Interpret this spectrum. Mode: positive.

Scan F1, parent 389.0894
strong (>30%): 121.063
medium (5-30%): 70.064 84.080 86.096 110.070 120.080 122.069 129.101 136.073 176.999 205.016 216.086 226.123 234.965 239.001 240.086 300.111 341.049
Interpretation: Tentative composition C20H18KN2O4+. Another ion of the same compound would help confirm this. Retention 2.8 min.
Peaks: 70.064 C4H8N+; 84.080 C5H10N+; 120.080 C8H10N+; 121.063 C8H9O+; 216.086 C12H12N2O2+•

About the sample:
Organism or sample type: Mus musculus
Mass spectrometer: maXis
Study design: Fecal metabolomics of mice in a study of how CRTAM modulation affects the balance between gut microbiota and the mucosal immune system, at baseline and during enteric Salmonella infection. Fecal samples were collected from individual mice at several days around infection, alongside extraction blanks.
Time: day 10
Sex: female
Method: C18 reverse phase, positive ESI, Bruker maXis Impact
Treatment: Salmonella infection
Extract: 50% methanol
Material: feces
Health: healthy
Dataset: SEED - Mouse Fecal Samples
